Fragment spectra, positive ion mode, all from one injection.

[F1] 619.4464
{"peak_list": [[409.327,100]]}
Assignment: Tentative composition C39H59N2O4+. This scan alone may not settle the call. Eluted at 100.4 min. CE 35.

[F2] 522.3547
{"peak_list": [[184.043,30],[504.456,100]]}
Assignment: Tentative composition C26H53NO7P+. This scan alone may not settle the call. Some main peaks are unassigned, so the spectrum may be mixed. Eluted at 93.3 min. CE 35.

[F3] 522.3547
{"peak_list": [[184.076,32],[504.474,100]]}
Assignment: Tentative composition C26H53NO7P+. This scan alone may not settle the call. Some main peaks are unassigned, so the spectrum may be mixed. Eluted at 93.6 min. CE 35.

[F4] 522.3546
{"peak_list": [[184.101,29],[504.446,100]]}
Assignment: Tentative composition C26H53NO7P+. This scan alone may not settle the call. Some main peaks are unassigned, so the spectrum may be mixed. Eluted at 93.6 min. CE 35.

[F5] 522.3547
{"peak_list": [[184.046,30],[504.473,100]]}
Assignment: Tentative composition C26H53NO7P+. This scan alone may not settle the call. Some main peaks are unassigned, so the spectrum may be mixed. Eluted at 93.5 min. CE 35.

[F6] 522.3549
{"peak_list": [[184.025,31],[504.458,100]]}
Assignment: Tentative composition C26H53NO7P+. This scan alone may not settle the call. Some main peaks are unassigned, so the spectrum may be mixed. Eluted at 93.3 min. CE 35.

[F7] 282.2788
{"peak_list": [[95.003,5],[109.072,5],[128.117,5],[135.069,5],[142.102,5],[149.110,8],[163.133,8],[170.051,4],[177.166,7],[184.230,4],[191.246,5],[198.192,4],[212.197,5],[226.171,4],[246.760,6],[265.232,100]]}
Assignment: Tentative composition C18H36NO+. Some main peaks are unassigned, so the spectrum may be mixed. Eluted at 100.1 min. CE 35.

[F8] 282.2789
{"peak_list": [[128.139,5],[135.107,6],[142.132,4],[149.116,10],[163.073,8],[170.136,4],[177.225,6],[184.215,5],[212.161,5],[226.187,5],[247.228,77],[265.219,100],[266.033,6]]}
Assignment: Tentative composition C18H36NO+. Some main peaks are unassigned, so the spectrum may be mixed. Eluted at 98.6 min. CE 35.

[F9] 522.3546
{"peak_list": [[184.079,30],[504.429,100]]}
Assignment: Tentative composition C26H53NO7P+. This scan alone may not settle the call. Some main peaks are unassigned, so the spectrum may be mixed. Eluted at 93.5 min. CE 35.

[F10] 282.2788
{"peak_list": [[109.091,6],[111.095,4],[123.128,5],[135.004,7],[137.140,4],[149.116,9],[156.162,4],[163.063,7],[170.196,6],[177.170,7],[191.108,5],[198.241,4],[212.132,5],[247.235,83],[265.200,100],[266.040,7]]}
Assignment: Tentative composition C18H36NO+. Some main peaks are unassigned, so the spectrum may be mixed. Eluted at 99.2 min. CE 35.

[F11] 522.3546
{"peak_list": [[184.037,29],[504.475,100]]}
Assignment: Tentative composition C26H53NO7P+. This scan alone may not settle the call. Some main peaks are unassigned, so the spectrum may be mixed. Eluted at 93.3 min. CE 35.

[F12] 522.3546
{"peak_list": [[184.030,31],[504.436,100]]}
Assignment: Tentative composition C26H53NO7P+. This scan alone may not settle the call. Some main peaks are unassigned, so the spectrum may be mixed. Eluted at 93.4 min. CE 35.

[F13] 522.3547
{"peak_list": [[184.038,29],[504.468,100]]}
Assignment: Tentative composition C26H53NO7P+. This scan alone may not settle the call. Some main peaks are unassigned, so the spectrum may be mixed. Eluted at 93.4 min. CE 35.

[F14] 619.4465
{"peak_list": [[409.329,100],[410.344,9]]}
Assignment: Tentative composition C39H59N2O4+. This scan alone may not settle the call. Eluted at 100.4 min. CE 35.

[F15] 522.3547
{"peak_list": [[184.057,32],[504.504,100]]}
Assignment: Tentative composition C26H53NO7P+. This scan alone may not settle the call. Some main peaks are unassigned, so the spectrum may be mixed. Eluted at 93.4 min. CE 35.

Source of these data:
Listed for the study as a whole: Petroselinum crispum, blank sample
Mass spectrometer: LTQ-FT (Thermo Fisher Scientific)
Sample: cultivar: Paramount; treatment: cultivation shelf grown, 34S labeled; tissue: root; organism: Petroselinum crispum
Project: LC-MS analysis of parsley
Repository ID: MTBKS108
